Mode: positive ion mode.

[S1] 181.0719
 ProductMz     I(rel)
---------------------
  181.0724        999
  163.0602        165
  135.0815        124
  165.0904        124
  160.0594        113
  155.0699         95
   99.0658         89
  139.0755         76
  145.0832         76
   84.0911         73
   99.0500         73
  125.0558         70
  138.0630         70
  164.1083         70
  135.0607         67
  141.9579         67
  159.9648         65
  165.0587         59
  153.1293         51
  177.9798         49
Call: Ion formula probably C7H9N4O2+. A better scan would help confirm this. Retention time: 0.8 min.

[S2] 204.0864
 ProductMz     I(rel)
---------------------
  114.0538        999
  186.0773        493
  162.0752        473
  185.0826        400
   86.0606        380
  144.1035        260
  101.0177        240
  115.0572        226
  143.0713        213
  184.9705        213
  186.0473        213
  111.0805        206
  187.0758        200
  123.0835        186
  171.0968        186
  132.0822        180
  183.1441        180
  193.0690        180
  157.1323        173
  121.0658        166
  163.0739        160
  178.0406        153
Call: Ion formula probably C8H14NO5+. Retention time: 0.8 min.

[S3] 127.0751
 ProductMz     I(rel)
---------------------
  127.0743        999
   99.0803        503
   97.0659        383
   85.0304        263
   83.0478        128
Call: C7H11O2+; most likely C7H10O2 as [M+H]+. No structure assigned. Estimated probability 0.88. Retention time: 0.9 min.
Peaks: 83.0478 C5H7O+ (loss of C2H4O); 97.0659 C6H9O+ (loss of CH2O); 99.0803 C6H11O+ (loss of CO); 127.0743 precursor
Candidates for C7H10O2 [M+H]+, with the chance of each: 6,7-dimethyl-2,4-dioxabicyclo[3.2.0]hept-1(5)-ene, CC1C2=C(OCO2)C1C 0.26; 6-oxohept-3-enal, CC(=O)CC=CCC=O 0.09; 5-prop-2-enylidene-1,3-dioxane, C=CC=C1COCOC1 0.07; 4-but-3-enyl-1,3-dioxole, C=CCCC1=COCO1 0.04; something else 0.54

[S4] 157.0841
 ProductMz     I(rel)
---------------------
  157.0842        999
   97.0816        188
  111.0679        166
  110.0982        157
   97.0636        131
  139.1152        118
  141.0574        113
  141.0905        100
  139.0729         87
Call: Ion formula probably C6H14NaO3+. A better scan would help confirm this. Retention time: 0.9 min.

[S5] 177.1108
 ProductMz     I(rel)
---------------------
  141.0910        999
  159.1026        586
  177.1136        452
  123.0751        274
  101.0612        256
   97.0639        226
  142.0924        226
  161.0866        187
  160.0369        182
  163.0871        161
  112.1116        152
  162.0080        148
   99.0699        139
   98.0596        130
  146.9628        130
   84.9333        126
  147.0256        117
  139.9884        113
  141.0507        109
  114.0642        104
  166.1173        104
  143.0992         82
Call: Ion formula probably C8H17O4+. Retention time: 0.9 min.

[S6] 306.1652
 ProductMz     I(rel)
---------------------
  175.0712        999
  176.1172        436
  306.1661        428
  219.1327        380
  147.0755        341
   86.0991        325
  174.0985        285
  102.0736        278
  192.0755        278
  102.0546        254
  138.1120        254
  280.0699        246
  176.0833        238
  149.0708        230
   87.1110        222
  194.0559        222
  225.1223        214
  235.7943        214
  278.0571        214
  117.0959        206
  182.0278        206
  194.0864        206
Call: Ion formula probably C12H24N3O6+. A better scan would help confirm this. Retention time: 0.9 min.

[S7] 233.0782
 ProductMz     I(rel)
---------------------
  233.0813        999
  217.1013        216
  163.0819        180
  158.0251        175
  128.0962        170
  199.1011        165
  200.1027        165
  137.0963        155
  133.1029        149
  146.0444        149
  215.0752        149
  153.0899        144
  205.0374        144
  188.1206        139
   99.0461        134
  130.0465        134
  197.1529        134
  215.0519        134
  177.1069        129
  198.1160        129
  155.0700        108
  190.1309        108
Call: Ion formula probably C11H14NaO4+. This ion alone may not settle the call. Much of the strong signal is not assigned to this ion. Retention time: 0.9 min.

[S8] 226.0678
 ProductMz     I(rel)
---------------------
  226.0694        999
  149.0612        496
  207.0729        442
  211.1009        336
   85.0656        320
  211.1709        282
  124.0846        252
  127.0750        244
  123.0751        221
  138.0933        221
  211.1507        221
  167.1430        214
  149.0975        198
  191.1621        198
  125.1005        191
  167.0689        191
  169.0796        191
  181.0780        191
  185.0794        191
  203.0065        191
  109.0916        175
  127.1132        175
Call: Ion formula probably C8H13NNaO5+. This ion alone may not settle the call. Much of the strong signal is not assigned to this ion. Retention time: 1.0 min.

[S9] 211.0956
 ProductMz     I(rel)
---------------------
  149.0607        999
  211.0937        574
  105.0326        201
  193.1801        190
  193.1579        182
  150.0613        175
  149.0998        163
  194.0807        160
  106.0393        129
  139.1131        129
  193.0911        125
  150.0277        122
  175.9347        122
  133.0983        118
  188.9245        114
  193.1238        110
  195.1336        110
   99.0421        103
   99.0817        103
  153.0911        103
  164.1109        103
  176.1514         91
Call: Ranked ion formulas (unconfirmed): C11H15O4+, score 0.26. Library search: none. Retention time: 1.0 min.

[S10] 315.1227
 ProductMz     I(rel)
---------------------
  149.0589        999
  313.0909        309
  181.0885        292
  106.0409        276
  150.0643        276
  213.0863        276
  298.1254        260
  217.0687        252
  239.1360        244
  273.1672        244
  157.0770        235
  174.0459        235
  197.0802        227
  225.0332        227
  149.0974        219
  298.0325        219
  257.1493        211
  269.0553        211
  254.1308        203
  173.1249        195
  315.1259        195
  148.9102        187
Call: Ion formula probably C18H19O5+. A better scan would help confirm this. Much of the strong signal is not assigned to this ion. Retention time: 1.0 min.

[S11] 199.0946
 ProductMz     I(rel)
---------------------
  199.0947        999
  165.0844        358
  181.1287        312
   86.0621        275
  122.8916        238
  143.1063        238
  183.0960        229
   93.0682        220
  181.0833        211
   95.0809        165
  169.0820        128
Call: Ion formula probably C10H15O4+. A better scan would help confirm this. Retention time: 1.0 min.

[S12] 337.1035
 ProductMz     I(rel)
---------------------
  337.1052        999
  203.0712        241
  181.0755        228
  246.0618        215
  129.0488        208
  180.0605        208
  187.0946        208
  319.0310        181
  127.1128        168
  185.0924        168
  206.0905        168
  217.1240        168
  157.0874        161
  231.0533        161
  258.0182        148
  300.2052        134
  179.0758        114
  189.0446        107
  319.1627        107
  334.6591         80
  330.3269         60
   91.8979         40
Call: Ion formula C18H18NaO5+; adduct and structure open. This ion alone may not settle the call. Retention time: 1.1 min.

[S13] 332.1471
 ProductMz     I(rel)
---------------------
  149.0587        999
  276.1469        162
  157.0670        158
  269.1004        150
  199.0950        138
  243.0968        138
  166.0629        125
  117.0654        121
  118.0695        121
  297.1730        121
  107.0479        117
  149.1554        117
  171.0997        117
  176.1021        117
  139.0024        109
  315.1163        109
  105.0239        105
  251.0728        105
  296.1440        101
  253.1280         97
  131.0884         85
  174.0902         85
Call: Ion formula probably C18H22NO5+. A better scan would help confirm this. Estimated probability 0.80. Retention time: 1.1 min.
Peaks: 107.0479 C7H7O+; 149.0587 C9H9O2+; 171.0997 C9H15O3+; 174.0902 C11H12NO+; 199.0950 C10H15O4+; 251.0728 C16H11O3+ (loss of C2H11NO2)

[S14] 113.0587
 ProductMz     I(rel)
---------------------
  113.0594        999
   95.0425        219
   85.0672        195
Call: Ion formula C6H9O2+; adduct and structure open. A better scan would help confirm this. Retention time: 1.1 min.

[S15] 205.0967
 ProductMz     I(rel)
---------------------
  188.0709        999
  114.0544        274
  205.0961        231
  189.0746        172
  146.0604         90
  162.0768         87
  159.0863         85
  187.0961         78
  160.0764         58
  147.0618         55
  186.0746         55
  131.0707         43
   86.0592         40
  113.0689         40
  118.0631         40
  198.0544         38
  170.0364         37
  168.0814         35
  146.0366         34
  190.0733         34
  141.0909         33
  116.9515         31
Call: C11H13N2O2+; most likely C11H12N2O2 as [M+H]+. No structure assigned. A better scan would help confirm this. Estimated probability 0.92. Retention time: 1.1 min.
Peaks: 114.0544 C5H8NO2+ (loss of C6H5N); 146.0604 C9H8NO+ (loss of C2H5NO); 160.0764 C10H10NO+ (loss of CH3NO); 188.0709 C11H10NO2+ (loss of NH3); 205.0961 precursor
Candidates for C11H12N2O2 [M+H]+, with the chance of each: 2-(1H-indol-3-ylmethylamino)acetic acid, O=C(O)CNCc1c[nH]c2ccccc12 0.39; Tryptophan, NC(Cc1c[nH]c2ccccc12)C(=O)O 0.13; something else 0.48

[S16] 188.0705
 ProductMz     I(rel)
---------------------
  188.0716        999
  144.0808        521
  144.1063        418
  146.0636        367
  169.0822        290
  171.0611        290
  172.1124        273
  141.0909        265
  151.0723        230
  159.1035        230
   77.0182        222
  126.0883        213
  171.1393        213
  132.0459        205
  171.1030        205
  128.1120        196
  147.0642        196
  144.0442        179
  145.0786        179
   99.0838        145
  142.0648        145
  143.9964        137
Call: Ion formula probably C11H10NO2+. Much of the strong signal is not assigned to this ion. Retention time: 1.1 min.

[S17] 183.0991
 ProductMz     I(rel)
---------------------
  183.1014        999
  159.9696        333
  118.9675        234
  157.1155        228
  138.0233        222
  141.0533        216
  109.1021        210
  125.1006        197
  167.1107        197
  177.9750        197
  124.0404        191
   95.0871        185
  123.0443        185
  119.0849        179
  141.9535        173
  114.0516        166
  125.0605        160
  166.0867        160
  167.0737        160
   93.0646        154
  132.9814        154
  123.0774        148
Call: Ion formula probably C10H15O3+. A better scan would help confirm this. Much of the strong signal is not assigned to this ion. Retention time: 1.2 min.

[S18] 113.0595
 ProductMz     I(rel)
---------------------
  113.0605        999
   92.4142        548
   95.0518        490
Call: Ion formula probably C6H9O2+. A better scan would help confirm this. Retention time: 1.3 min.

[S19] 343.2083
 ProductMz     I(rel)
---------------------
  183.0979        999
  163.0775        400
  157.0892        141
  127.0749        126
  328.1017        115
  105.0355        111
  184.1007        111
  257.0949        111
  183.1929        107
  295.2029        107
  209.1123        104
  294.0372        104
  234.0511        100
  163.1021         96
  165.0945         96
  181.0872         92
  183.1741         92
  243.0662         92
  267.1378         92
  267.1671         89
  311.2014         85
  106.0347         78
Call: Ion formula C16H32NaO6+; adduct and structure open. A better scan would help confirm this. Much of the strong signal is not assigned to this ion. Retention time: 1.3 min.

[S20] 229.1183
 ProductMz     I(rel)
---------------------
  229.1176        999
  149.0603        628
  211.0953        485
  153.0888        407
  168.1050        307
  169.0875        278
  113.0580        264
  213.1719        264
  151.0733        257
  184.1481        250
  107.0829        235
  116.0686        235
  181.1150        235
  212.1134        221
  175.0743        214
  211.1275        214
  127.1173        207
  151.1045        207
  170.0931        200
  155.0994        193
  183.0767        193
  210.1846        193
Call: Ion formula probably C10H17N2O4+. A better scan would help confirm this. Retention time: 1.3 min.

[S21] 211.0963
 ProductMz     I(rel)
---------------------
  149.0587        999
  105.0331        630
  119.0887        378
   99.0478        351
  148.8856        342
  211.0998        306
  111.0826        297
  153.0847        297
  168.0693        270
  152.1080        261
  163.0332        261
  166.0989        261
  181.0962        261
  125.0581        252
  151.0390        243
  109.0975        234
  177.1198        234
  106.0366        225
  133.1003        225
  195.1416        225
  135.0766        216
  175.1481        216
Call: Ion formula C11H15O4+; adduct and structure open. Much of the strong signal is not assigned to this ion. Retention time: 1.3 min.

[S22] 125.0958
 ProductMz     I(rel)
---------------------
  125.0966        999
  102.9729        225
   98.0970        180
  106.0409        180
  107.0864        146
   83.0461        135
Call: C8H13O+; most likely C8H12O as [M+H]+. No structure assigned. Retention time: 1.5 min.

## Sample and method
Organism: Homo sapiens
Acquired on: maXis
Study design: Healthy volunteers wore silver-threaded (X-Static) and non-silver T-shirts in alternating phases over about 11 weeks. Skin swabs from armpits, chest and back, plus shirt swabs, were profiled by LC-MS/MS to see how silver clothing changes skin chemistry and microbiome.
Clinical group: healthy
Material: skin swab, lower back
Time: Week 12
Method: reverse phase C18, positive ESI, Maxis Impact II
Dataset: Lululemon clothes study
Keywords: clothes, beauty
